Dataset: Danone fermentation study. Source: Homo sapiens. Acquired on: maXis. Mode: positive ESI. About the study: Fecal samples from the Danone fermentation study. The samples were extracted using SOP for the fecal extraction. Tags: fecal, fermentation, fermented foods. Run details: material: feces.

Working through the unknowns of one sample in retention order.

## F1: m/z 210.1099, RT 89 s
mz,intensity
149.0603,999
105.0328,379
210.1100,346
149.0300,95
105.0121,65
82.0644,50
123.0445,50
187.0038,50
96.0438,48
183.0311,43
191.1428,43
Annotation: Best ion formula, uncertain: C9H17NNaO3+. Another ion of the same compound would help confirm this. Much of the strong signal is not assigned to this ion.

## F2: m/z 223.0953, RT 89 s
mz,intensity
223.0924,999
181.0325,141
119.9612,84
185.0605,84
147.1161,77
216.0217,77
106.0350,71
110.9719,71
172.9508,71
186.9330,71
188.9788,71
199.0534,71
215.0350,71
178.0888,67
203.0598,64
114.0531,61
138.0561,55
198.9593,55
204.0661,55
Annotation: Best ion formula, uncertain: C10H16NaO4+. A better scan would help confirm this.

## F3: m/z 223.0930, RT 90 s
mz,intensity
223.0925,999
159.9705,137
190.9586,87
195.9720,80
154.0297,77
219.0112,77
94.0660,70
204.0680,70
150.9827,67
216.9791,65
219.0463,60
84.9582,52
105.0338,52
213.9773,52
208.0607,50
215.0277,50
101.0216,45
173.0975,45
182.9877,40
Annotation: Best ion formula, uncertain: C10H16NaO4+. A better scan would help confirm this.

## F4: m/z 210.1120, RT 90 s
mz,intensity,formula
149.0595,999,C9H9O2+ (loss of C2H7NO)
210.1139,378,precursor
105.0319,320,
150.0650,81,
123.0384,66,
167.1425,52,
166.0466,50,
168.0779,50,
191.0733,48,
186.9661,44,
191.1037,44,
Annotation: Composition C11H16NO3+; not identified further. Likely class: Benzene and substituted derivatives. A better scan would help confirm this. Estimated probability 0.96.

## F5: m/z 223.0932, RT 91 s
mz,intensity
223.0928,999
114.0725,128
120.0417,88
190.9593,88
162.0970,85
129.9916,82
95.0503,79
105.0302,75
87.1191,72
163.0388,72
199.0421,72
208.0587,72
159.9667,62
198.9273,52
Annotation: Best ion formula, uncertain: C10H16NaO4+. A better scan would help confirm this.

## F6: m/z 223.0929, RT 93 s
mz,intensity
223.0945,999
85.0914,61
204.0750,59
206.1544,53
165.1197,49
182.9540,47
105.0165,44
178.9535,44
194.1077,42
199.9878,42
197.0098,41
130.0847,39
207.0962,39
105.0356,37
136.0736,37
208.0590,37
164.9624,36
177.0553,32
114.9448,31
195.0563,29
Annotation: Best ion formula, uncertain: C10H16NaO4+. A better scan would help confirm this.

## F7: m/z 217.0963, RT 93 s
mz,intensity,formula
144.0799,999,C10H10N+ (loss of C2H3NO2)
105.0331,331,C7H5O+
215.0220,228,
145.0848,216,
179.0035,109,
95.0494,68,C6H7O+
151.0501,68,C7H7N2O2+ (loss of C5H6)
173.1163,66,
99.0427,60,
136.0826,60,
194.0049,60,
84.9597,58,
131.0024,55,
145.0538,53,
161.0016,53,
188.9242,53,
194.9939,53,
213.0420,51,
174.9984,49,
182.9372,49,
101.0587,45,C5H9O2+
183.0964,45,
143.0728,43,
130.0523,41,
Annotation: Best ion formula, uncertain: C12H13N2O2+. Estimated probability 0.68.

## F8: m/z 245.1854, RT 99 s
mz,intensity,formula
86.0956,999,C5H12N+
245.1847,679,precursor
234.0397,121,
129.1049,115,
183.2148,95,
237.1340,95,
235.0942,92,
125.0996,89,
221.0192,89,
117.0547,86,C5H9O3+
200.9844,81,
211.0971,75,
217.0608,75,
146.0917,66,
89.1088,63,
167.0698,63,
169.0311,63,
182.1444,60,
214.0843,60,
217.1883,60,
229.0834,60,
238.8350,58,
147.1166,52,C11H15+ (loss of CH10N2O3)
210.0887,52,
229.1598,46,
Annotation: Best ion formula, uncertain: C12H25N2O3+. Likely class: Carboxylic acids and derivatives. Estimated probability 0.70.
